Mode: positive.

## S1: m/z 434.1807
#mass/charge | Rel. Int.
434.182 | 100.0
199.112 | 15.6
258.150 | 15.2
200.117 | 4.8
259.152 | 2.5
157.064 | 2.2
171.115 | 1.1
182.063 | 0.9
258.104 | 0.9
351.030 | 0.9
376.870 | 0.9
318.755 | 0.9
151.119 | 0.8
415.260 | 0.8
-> Mass differences fit C6H8O6 to 258.150. No confident formula. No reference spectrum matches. tR 2.4 min.

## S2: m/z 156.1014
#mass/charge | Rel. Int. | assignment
139.074 | 100.0 | C8H11O2+
156.100 | 97.8 | C8H14NO2+ (precursor)
133.977 | 13.3 | 
140.079 | 9.9 | 
142.964 | 6.8 | 
113.958 | 5.6 | 
137.094 | 5.6 | 
-> Ion formula probably C8H14NO2+. A better scan would help confirm this. (p = 0.80). tR 2.3 min.

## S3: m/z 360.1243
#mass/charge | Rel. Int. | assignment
280.166 | 100.0 | C17H23NNaO+
360.125 | 88.0 | C17H23NNaO4S+ (precursor)
281.169 | 32.2 | 
182.081 | 31.2 | C9H12NO3+
185.111 | 15.1 | 
196.075 | 14.5 | 
163.074 | 10.1 | 
183.085 | 9.8 | 
298.994 | 8.5 | 
154.089 | 8.2 | 
243.017 | 8.2 | 
164.078 | 7.9 | 
297.676 | 7.9 | 
83.046 | 7.6 | C3H8NaO+
-> C17H23NNaO4S+; most likely C17H23NO4S as [M+Na]+. No structure assigned. This ion alone may not settle the call. (p = 0.88). tR 2.4 min.

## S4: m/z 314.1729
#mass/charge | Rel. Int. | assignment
149.058 | 100.0 | C9H9O2+
169.093 | 25.2 | 
141.104 | 14.1 | 
105.028 | 9.5 | C2H5N2O3+
227.058 | 9.5 | 
254.025 | 8.0 | 
163.116 | 7.8 | 
141.077 | 7.0 | 
225.088 | 7.0 | C10H13N2O4+
255.102 | 6.6 | 
149.032 | 6.3 | 
241.058 | 6.3 | 
136.990 | 6.1 | 
243.969 | 5.8 | 
-> Ion formula probably C14H24N3O5+. This ion alone may not settle the call. (p = 0.59). tR 2.4 min.

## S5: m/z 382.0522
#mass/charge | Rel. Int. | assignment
302.097 | 100.0 | C15H16N3O2S+
382.048 | 74.7 | C15H16N3O5S2+ (precursor)
168.050 | 27.3 | 
269.113 | 12.1 | 
276.991 | 10.7 | 
151.115 | 9.6 | 
139.037 | 7.3 | 
354.919 | 7.3 | 
380.207 | 7.3 | 
203.088 | 7.0 | C13H15S+
120.083 | 6.8 | 
259.104 | 6.8 | C14H15N2O3+
299.978 | 6.8 | 
152.115 | 6.5 | 
-> Ion formula probably C15H16N3O5S2+. (p = 0.56). tR 2.3 min.
Structure candidates for C15H15N3O5S2 [M+H]+, most likely first: COc1ccnc(CSc2nc3c(OS(=O)(=O)O)cccc3[nH]2)c1C (in silico): 0.16; something else: 0.84

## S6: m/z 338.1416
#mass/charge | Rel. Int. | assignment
338.142 | 100.0 | C17H24NO4S+ (precursor)
258.187 | 37.9 | C17H24NO+
259.191 | 11.3 | 
296.028 | 6.2 | 
250.890 | 5.6 | 
133.054 | 5.1 | 
139.086 | 5.1 | 
285.136 | 5.1 | 
132.055 | 4.9 | 
199.101 | 4.9 | 
163.017 | 4.7 | 
193.112 | 4.7 | 
142.937 | 4.1 | 
314.935 | 4.1 | 
-> C17H24NO4S+; most likely C17H23NO4S as [M+H]+. No structure assigned. A better scan would help confirm this. (p = 0.90). tR 2.4 min.
Structure candidates for C17H23NO4S [M+H]+, most likely first: CN1CCC23CCCCC2C1Cc1ccc(OS(=O)(=O)O)cc13 (in silico): 0.13; something else: 0.87

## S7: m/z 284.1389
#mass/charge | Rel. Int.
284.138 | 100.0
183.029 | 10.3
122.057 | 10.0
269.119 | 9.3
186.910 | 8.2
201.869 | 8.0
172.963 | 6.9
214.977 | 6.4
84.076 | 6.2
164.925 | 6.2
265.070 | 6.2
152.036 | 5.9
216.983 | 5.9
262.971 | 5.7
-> Ion formula C16H18N3O2+; adduct and structure open. A better scan would help confirm this. tR 2.4 min.

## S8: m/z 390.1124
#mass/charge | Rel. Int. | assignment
113.999 | 100.0 | C4H4NOS+
208.042 | 65.2 | C10H10NO2S+
166.046 | 25.3 | C3H8N3O5+
184.043 | 19.4 | C8H10NO2S+
94.064 | 11.8 | C6H8N+
190.050 | 11.0 | C10H8NO3+
115.993 | 9.1 | 
114.998 | 6.0 | 
86.002 | 4.6 | 
329.096 | 4.6 | C17H17N2O3S+
180.048 | 4.4 | C9H10NOS+
282.080 | 4.3 | C13H16NO4S+
209.049 | 4.1 | C7H13O5S+
207.030 | 3.9 | 
-> Likely cefprozil, CC=CC1=C(C(=O)O)N2C(=O)C(NC(=O)C(N)c3ccc(O)cc3)C2SC1 or a close isomer (C18H19N3O5S, [M+H]+). Likely class: Lactams. (p = 0.88). tR 2.2 min.
Structure candidates for C18H19N3O5S [M+H]+, most likely first: cefprozil, CC=CC1=C(C(=O)O)N2C(=O)C(NC(=O)C(N)c3ccc(O)cc3)C2SC1: 0.88; CCC1OC(=O)C2=C1CSC1C(NC(=O)C(N)c3ccc(O)cc3)C(=O)N21: 0.03; something else: 0.09

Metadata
Species: Homo sapiens
Acquired on: maXis
Material: urine
Clinical group: healthy
Project: DrugMetabolism
